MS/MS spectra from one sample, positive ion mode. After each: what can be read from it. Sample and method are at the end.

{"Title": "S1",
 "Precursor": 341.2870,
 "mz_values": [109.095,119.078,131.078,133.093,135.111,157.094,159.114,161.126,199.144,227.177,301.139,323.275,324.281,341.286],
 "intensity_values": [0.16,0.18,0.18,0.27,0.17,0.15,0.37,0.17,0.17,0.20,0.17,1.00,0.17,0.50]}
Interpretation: Losses from the precursor: H2O to 323.275. RT 12.2 min. Energy setting: 15.

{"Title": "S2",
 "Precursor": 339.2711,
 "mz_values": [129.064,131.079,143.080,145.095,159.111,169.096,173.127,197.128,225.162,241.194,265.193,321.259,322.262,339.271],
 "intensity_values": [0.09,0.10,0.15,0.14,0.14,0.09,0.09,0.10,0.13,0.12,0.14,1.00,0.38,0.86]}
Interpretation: Losses from the precursor: H2O to 321.259. Tentative formulas, best first: C24H35O+ (score 0.67, explains 48%). Under C24H35O+: fragments: 321.259 C24H33+, 265.193 C20H25+, 241.194 C18H25+, 225.162 C17H21+. RT 11.0 min. Energy setting: 15.

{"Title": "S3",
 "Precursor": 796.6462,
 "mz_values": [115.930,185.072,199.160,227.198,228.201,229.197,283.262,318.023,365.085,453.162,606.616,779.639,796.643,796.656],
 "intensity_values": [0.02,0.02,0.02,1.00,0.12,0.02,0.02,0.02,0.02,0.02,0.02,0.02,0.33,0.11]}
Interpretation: [M+NH4]+ of C43H86O11; a weak lead is CCCCCCCCCCCCCOCCOCCOCCOCCOCCOCCOCCOCCOCCOC(=O)CCCCCCCCCCC or something close to it. RT 14.0 min. Energy setting: 15.

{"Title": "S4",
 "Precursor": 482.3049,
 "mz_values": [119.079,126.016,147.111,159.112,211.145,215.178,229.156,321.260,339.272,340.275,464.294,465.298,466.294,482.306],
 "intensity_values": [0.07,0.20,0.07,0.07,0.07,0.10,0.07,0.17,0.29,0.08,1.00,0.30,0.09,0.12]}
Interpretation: Losses from the precursor: H2O to 464.294. Tentative formulas, best first: C25H44N3O4S+ (score 0.46, explains 88%). RT 9.7 min. Energy setting: 15.

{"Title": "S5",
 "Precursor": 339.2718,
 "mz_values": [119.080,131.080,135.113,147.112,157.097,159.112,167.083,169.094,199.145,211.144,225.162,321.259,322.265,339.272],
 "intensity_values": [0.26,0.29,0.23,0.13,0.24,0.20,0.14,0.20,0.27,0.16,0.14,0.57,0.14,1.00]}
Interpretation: Losses from the precursor: H2O to 321.259. RT 9.5 min. Energy setting: 15.

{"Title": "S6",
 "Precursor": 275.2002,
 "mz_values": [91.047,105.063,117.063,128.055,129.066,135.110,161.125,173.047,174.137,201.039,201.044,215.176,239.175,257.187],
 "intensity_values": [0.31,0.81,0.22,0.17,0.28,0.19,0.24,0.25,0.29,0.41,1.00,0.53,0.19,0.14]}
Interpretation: Losses from the precursor: H2O to 257.187. Ion formula probably C18H27O2+. The call may need more than this one scan. Much of the strong signal is not assigned to this ion. RT 10.9 min. Energy setting: 15.

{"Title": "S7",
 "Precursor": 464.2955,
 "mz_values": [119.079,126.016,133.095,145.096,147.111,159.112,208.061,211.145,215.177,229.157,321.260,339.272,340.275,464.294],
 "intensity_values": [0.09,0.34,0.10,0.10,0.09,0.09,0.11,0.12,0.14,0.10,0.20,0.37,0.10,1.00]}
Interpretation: Unassigned. RT 9.7 min. Energy setting: 15.

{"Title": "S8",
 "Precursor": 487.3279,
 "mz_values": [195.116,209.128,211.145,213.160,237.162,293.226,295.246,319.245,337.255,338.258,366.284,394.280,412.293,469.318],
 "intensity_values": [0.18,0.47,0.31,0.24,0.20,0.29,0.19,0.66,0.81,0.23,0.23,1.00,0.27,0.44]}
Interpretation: Losses from the precursor: H2O to 469.318, C2H5NO2 to 412.293. Tentative formulas, best first: C27H43N4O4+ (score 0.37, explains 96%). RT 9.0 min. Energy setting: 15.

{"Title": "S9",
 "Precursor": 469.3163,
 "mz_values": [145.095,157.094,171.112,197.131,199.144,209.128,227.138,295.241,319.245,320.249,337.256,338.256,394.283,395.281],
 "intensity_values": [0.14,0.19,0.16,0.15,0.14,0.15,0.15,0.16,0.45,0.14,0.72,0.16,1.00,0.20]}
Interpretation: Losses from the precursor: C2H5NO2 to 394.283. RT 8.9 min. Energy setting: 15.

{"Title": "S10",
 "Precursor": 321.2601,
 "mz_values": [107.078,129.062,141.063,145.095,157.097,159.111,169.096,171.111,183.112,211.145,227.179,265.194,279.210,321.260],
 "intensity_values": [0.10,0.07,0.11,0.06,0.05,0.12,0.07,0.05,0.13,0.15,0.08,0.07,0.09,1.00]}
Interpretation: Losses from the precursor: C3H6 to 279.210. RT 10.9 min. Energy setting: 15.

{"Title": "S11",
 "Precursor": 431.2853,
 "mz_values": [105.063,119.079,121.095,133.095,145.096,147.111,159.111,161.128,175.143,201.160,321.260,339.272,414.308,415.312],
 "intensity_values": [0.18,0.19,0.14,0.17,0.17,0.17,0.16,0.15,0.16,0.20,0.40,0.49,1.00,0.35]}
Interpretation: Not annotated. RT 9.9 min. Energy setting: 15.

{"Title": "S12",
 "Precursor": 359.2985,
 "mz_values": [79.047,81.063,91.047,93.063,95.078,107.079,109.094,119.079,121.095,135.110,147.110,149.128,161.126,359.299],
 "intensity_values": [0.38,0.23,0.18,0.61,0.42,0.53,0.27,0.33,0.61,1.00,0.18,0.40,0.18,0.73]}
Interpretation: Not annotated. RT 12.2 min. Energy setting: 15.

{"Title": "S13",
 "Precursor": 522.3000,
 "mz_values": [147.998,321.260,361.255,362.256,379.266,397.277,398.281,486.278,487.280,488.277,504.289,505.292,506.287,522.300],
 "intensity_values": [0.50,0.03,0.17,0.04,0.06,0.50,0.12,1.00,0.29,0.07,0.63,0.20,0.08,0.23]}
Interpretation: Losses from the precursor: H2O to 504.289, 2 H2O to 486.278. Tentative formulas, best first: C27H44N3O5S+ (score 0.27, explains 92%). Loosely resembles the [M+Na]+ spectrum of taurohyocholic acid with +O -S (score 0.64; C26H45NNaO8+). RT 9.7 min. Energy setting: 15.

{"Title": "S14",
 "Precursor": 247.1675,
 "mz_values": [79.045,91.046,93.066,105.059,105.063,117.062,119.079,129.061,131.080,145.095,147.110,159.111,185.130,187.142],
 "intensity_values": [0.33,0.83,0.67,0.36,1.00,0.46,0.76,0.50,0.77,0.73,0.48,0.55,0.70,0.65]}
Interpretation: Unknown. RT 10.9 min. Energy setting: 15.

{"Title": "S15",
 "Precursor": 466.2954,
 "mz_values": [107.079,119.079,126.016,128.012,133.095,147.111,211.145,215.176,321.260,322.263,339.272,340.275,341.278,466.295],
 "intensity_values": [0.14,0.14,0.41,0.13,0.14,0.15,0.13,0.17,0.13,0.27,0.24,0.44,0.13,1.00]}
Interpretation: Ion formula probably C26H44NO4S+. The call may need more than this one scan. RT 9.7 min. Energy setting: 15.

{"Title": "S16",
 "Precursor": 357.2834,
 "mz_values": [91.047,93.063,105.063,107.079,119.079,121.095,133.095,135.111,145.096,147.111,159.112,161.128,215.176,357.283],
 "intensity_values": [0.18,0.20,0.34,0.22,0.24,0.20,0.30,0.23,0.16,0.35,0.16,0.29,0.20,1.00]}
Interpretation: Unassigned. RT 10.9 min. Energy setting: 15.

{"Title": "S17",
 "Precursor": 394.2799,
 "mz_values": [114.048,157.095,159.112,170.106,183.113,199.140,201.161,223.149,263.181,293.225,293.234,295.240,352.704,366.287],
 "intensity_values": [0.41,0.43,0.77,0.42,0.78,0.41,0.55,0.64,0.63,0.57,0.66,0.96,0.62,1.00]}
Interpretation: Losses from the precursor: CO to 366.287. RT 9.0 min. Energy setting: 15.

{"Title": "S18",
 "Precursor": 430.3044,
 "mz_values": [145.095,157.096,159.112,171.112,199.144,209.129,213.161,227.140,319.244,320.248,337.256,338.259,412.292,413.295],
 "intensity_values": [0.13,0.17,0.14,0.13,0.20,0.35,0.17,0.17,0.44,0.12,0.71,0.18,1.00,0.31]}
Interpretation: Losses from the precursor: H2O to 412.292. RT 9.2 min. Energy setting: 15.

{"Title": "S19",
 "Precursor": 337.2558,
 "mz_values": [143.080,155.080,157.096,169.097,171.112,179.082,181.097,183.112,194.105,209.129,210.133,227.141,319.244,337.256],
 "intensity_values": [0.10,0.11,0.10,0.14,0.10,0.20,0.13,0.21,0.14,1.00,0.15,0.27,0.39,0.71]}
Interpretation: Losses from the precursor: H2O to 319.244. Tentative formulas, best first: C24H33O+ (score 0.77, explains 35%). RT 9.2 min. Energy setting: 15.

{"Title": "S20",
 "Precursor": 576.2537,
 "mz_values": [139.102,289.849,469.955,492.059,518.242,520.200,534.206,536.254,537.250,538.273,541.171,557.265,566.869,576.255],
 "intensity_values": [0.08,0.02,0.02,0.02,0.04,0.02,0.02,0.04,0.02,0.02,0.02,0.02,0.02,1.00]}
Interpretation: Losses from the precursor: C3H6 to 534.206. RT 8.9 min. Energy setting: 15.

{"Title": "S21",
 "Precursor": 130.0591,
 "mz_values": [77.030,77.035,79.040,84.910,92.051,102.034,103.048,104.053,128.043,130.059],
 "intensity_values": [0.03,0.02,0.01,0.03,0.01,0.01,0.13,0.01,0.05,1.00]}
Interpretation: Losses from the precursor: HCN to 103.048. RT 4.4 min. Energy setting: 15.

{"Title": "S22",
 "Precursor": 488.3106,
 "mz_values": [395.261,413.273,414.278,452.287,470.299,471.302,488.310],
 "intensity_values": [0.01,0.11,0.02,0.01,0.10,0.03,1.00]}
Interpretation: Losses from the precursor: H2O to 470.299. Tentative formulas, best first: C27H42N3O5+ (score 0.50, explains 100%); C23H48NNaO6P+ (score 0.12, explains 100%). RT 9.2 min. Energy setting: 15.

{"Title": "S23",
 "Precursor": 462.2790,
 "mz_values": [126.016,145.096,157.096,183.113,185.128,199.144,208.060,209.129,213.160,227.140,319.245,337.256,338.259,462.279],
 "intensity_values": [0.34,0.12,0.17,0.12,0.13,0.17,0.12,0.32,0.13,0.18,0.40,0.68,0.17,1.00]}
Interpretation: Unassigned. RT 8.8 min. Energy setting: 15.

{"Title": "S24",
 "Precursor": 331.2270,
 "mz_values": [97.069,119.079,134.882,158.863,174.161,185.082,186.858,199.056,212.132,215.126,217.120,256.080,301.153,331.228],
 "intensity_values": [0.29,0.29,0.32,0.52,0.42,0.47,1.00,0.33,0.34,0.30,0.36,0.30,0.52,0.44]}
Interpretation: No annotation. RT 12.7 min. Energy setting: 15.

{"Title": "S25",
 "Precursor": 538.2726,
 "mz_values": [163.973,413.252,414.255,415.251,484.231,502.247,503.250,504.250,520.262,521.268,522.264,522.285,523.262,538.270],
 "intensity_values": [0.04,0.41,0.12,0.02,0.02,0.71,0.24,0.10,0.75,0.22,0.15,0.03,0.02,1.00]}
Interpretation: Losses from the precursor: H2O to 520.262, 2 H2O to 502.247. RT 9.7 min. Energy setting: 15.

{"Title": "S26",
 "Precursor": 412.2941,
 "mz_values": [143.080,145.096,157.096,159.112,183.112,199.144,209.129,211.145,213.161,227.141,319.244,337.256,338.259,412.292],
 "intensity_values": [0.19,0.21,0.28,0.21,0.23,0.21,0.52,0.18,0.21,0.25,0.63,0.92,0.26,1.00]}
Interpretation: Unassigned. RT 9.2 min. Energy setting: 15.

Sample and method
Mass spectrometer: Waters SYNAPT G2-S
